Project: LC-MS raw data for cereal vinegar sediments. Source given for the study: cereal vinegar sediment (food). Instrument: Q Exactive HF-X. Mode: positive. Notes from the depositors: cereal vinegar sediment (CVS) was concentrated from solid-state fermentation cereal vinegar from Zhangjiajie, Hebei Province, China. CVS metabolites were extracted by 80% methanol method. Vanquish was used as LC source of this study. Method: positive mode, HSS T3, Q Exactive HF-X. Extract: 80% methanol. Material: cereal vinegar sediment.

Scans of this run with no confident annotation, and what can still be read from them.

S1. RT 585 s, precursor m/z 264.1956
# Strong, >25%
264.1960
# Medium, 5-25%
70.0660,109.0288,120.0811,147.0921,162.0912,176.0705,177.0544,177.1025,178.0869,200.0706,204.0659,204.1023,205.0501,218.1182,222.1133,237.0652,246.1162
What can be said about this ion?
Best ion formula, uncertain: C16H26NO2+.

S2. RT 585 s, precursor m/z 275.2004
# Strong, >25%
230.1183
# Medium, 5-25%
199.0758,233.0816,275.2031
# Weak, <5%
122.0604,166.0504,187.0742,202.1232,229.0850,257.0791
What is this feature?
Best ion formula, uncertain: C18H27O2+. A better scan would help confirm this. Some main peaks are unassigned, so the spectrum may be mixed.

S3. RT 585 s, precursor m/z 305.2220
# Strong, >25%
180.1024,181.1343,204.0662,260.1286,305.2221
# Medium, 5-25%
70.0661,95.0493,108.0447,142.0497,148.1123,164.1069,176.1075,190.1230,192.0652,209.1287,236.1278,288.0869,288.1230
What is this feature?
Best ion formula, uncertain: C18H29N2O2+. Another ion of the same compound would help confirm this.
Assigned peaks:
70.0661 C4H8N+
95.0493 C6H7O+
108.0447 C6H6NO+
148.1123 C10H14N+
164.1069 C10H14NO+
176.1075 C11H14NO+
180.1024 C10H14NO2+
181.1343 C10H17N2O+
190.1230 C12H16NO+
209.1287 C11H17N2O2+
305.2221 precursor

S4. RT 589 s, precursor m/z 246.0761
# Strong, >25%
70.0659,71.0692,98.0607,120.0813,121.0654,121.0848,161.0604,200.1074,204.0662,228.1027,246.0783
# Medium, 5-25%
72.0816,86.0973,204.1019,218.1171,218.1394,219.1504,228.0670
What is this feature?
Best ion formula, uncertain: C13H12NO4+.

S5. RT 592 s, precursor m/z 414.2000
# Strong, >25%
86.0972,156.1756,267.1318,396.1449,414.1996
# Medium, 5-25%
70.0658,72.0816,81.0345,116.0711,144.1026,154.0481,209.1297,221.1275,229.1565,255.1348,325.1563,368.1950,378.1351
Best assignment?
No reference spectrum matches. No confident formula. Fragments with one fitting formula: 156.1756 C10H22N+, 144.1026 C7H14NO2+, 116.0711 C5H10NO2+, 86.0972 C5H12N+, 72.0816 C4H10N+, 70.0658 C4H8N+. Often a marker: 86.0972 (leucine or isoleucine immonium), 70.0658 (proline immonium); isomers are possible.

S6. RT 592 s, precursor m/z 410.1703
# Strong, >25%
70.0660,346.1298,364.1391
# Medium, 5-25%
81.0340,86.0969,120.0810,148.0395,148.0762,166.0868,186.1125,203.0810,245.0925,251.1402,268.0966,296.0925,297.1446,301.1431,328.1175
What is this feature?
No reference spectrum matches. No confident formula. Fragments with one fitting formula: 148.0395 C8H6NO2+, 120.0810 C8H10N+, 86.0969 C5H12N+, 81.0340 C5H5O+, 70.0660 C4H8N+. Often a marker: 120.0810 (phenylalanine immonium), 86.0969 (leucine or isoleucine immonium), 70.0660 (proline immonium); isomers are possible.

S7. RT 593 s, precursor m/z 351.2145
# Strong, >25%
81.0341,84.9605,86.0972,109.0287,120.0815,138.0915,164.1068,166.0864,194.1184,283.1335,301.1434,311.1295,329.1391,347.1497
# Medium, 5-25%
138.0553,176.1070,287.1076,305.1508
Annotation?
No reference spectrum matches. No confident formula. Fragments with one fitting formula: 138.0915 C8H12NO+, 138.0553 C7H8NO2+, 120.0815 C8H10N+, 109.0287 C6H5O2+, 86.0972 C5H12N+, 81.0341 C5H5O+. Often a marker: 120.0815 (phenylalanine immonium), 86.0972 (leucine or isoleucine immonium); isomers are possible.

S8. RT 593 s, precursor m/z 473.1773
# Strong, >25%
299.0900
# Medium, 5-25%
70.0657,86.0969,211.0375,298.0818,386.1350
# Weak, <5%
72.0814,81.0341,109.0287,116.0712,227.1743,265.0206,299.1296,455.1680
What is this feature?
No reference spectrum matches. No confident formula. Fragments with one fitting formula: 86.0969 C5H12N+, 70.0657 C4H8N+.
